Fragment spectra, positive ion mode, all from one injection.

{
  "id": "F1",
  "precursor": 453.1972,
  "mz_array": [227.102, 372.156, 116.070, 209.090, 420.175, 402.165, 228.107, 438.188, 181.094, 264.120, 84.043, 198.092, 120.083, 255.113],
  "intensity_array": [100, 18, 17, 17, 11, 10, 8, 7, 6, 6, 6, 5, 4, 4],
  "assignment": ["C10H15N2O4+", "", "C5H10NO2+", "", "", "", "", "", "", "", "C4H6NO+", "", "", ""]
}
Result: Best ion formula, uncertain: C20H29N4O8+. Observed at 2.0 min.

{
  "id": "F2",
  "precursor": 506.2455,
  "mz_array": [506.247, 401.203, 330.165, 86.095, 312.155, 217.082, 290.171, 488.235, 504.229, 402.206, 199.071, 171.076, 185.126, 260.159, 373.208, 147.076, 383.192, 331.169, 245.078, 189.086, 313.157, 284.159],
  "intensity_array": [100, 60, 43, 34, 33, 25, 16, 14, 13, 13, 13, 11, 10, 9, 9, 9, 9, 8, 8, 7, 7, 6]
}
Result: Small ions: 86.095 C5H12N+. Observed at 2.2 min.

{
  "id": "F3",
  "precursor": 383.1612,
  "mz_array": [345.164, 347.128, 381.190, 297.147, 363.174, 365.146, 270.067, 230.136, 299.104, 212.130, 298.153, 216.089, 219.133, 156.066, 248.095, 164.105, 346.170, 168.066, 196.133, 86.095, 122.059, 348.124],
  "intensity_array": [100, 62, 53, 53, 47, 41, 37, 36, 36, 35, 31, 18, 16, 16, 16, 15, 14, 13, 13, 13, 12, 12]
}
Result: Unassigned. Observed at 0.6 min.

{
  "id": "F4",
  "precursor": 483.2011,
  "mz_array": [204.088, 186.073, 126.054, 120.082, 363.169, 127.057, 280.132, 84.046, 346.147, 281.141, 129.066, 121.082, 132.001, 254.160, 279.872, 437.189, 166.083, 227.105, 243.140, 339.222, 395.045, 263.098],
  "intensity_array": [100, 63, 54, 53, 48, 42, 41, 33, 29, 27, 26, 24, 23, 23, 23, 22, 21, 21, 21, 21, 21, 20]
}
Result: Small ions: 126.054 C6H8NO2+. Observed at 1.6 min.

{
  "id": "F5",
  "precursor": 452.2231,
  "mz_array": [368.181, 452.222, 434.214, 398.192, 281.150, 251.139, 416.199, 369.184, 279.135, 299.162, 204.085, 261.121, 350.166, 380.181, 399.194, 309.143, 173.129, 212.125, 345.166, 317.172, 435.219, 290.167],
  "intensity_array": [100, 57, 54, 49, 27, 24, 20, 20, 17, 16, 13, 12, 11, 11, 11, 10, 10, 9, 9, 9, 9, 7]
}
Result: Mass differences fit 2 H2O to 416.199. Observed at 2.1 min.

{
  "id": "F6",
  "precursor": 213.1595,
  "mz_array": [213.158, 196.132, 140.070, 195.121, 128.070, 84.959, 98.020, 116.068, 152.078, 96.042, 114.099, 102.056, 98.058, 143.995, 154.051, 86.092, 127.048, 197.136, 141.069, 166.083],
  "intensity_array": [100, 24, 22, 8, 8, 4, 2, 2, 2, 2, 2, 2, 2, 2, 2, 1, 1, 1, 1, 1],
  "assignment": ["precursor", "C11H18NO2+", "C7H10NO2+", "", "C6H10NO2+", "", "", "", "", "", "", "", "", "", "", "", "", "", "", ""]
}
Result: Ion C11H21N2O2+, likely [M+H]+ of C11H20N2O2; structure open. Observed at 1.3 min.

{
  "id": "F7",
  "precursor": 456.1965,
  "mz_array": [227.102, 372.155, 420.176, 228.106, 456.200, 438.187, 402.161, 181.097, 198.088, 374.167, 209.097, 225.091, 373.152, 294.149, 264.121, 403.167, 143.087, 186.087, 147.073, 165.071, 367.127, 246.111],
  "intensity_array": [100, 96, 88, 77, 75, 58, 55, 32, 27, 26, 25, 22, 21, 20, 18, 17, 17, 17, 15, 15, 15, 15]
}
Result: Unassigned. Observed at 2.0 min.

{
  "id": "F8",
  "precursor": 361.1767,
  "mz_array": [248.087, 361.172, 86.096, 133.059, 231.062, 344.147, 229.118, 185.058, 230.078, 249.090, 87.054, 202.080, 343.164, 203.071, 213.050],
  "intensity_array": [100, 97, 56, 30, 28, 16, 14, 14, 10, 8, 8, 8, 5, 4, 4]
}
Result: Small ions: 87.054 C3H7N2O+, 86.096 C5H12N+. Observed at 0.7 min.

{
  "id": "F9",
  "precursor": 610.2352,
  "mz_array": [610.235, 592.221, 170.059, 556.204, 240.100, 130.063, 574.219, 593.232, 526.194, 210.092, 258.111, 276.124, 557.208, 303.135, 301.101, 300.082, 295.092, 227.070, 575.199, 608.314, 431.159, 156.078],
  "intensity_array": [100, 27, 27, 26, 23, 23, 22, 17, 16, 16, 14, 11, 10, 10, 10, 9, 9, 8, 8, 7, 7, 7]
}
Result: Mass differences fit H2O to 592.221. Observed at 2.2 min.

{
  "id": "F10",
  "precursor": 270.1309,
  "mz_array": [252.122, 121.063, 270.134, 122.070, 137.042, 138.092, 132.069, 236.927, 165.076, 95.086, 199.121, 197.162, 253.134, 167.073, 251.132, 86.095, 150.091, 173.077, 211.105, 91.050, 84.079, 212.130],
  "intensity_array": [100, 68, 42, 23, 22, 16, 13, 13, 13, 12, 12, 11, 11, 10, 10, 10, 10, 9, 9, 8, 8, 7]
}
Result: Best ion formula, uncertain: C11H21NNaO5+. This ion alone may not settle the call. Observed at 0.9 min.

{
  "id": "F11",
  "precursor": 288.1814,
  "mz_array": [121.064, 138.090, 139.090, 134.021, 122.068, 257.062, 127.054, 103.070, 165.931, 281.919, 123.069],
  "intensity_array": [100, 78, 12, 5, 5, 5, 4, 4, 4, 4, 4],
  "assignment": ["C8H9O+", "C8H12NO+", "", "", "", "", "C10H7+", "", "", "", ""]
}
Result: Best ion formula, uncertain: C14H26NO5+. This scan alone may not settle the call. Observed at 0.8 min.

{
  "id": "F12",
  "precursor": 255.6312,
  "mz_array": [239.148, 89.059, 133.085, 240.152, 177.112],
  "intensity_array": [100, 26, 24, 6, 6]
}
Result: No annotation. Observed at 2.3 min.

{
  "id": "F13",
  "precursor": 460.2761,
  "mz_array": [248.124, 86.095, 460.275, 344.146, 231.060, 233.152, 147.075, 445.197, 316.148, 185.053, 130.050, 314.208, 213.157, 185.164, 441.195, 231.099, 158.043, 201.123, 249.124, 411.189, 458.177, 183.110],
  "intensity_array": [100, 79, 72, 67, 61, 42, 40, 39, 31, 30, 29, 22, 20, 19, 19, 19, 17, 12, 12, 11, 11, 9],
  "assignment": ["", "C5H12N+", "precursor", "", "C8H11N2O6+", "C15H21O2+", "C5H11N2O3+", "", "C13H22N3O6+", "C5H7N5O3+•", "C5H8NO3+", "C18H26N4O+•", "", "C10H21N2O+", "", "C12H13N3O2+•", "C6H8NO4+", "", "C16H15N3+•", "", "", ""]
}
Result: Best ion formula, uncertain: C20H38N5O7+. Observed at 2.1 min.

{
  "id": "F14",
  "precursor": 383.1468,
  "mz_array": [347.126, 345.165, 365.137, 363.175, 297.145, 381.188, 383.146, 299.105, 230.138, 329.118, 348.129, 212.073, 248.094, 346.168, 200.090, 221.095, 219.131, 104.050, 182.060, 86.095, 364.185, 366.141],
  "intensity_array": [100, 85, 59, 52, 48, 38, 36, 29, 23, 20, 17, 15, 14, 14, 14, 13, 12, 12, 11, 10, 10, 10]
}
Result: Mass differences fit C3H2O3 to 297.145. Small ions: 86.095 C5H12N+. Observed at 0.8 min.

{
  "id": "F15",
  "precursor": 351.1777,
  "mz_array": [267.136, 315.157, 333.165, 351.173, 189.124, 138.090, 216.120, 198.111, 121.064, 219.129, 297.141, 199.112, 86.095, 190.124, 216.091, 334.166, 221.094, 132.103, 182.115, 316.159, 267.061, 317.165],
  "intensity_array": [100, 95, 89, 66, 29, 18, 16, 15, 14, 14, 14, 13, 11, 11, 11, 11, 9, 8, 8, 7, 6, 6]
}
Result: Mass differences fit H2O to 333.165, C6H10O5 to 189.124. Observed at 0.6 min.

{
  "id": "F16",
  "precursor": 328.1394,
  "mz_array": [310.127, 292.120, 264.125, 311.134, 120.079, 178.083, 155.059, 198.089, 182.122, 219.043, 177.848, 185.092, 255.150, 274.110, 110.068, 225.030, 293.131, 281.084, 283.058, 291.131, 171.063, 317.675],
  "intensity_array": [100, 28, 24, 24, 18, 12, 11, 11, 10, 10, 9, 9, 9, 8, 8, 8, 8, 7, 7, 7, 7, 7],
  "assignment": ["C15H20NO6+", "", "", "C15H21NO6+•", "C8H10N+", "", "", "", "", "", "", "", "", "", "", "", "", "", "", "", "", ""]
}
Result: Best ion formula, uncertain: C15H22NO7+. Observed at 1.5 min.

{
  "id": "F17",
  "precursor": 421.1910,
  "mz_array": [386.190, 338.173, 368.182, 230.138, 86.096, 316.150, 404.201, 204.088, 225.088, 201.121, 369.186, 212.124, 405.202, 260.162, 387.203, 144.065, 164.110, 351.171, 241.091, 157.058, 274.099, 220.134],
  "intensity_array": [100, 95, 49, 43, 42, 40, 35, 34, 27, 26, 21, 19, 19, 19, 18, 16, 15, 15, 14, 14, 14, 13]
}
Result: Small ions: 144.065 C6H10NO3+, 86.096 C5H12N+. Observed at 0.9 min.

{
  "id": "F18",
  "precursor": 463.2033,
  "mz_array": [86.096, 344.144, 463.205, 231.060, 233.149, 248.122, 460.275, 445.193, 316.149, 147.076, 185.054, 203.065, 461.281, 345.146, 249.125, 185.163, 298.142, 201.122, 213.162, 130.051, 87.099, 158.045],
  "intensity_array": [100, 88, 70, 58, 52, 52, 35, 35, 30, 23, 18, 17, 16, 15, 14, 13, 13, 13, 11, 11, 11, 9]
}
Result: Small ions: 158.045 C7H4N5+, 147.076 C5H11N2O3+, 86.096 C5H12N+. Observed at 2.2 min.

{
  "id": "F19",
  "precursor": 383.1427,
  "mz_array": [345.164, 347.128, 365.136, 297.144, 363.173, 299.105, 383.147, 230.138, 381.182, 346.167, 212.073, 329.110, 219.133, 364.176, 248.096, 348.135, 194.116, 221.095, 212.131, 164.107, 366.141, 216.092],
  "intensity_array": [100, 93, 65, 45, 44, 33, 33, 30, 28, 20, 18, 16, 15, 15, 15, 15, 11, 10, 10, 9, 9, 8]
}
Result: Mass differences fit 3 H2O to 329.110. Small ions: 164.107 C10H14NO+. Observed at 0.8 min.

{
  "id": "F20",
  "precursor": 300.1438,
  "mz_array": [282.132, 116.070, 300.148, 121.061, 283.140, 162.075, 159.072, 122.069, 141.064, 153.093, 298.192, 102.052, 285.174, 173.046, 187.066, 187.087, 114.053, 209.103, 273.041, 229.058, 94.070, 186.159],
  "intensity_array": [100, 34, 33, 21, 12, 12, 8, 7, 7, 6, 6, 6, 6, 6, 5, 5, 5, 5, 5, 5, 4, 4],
  "assignment": ["C14H20NO5+", "C5H10NO2+", "", "", "C14H21NO5+•", "C6H12NO4+", "", "", "", "", "", "", "", "", "", "", "", "", "", "", "", ""]
}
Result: Ion C14H22NO6+, likely [M+H]+ of C14H21NO6; structure open. This scan alone may not settle the call. Observed at 0.8 min.

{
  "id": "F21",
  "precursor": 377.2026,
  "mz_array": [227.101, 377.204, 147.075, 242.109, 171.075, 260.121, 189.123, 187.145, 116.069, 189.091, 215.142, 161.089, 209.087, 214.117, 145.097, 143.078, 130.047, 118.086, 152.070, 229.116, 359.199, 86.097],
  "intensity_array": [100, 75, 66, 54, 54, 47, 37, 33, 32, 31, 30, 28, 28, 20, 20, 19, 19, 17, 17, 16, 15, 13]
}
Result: Small ions: 171.075 C7H11N2O3+, 152.070 C8H10NO2+, 147.075 C5H11N2O3+, 118.086 C5H12NO2+. Observed at 1.9 min.

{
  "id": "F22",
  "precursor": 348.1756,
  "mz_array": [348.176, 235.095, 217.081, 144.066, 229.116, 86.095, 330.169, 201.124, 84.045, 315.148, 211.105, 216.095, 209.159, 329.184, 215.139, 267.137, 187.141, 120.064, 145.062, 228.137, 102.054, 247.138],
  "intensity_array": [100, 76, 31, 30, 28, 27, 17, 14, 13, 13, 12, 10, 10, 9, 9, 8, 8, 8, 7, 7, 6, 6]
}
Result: Best ion formula, uncertain: C14H26N3O7+. Observed at 0.9 min.

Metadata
Organism: Homo sapiens
Instrument: maXis
Study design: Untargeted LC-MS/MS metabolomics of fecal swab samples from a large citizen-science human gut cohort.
Clinical group: unhealthy (not otherwise specified)
Material: feces
Extract: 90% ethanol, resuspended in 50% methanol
Title: AmericanGut3K dataset
Keywords: Fecal
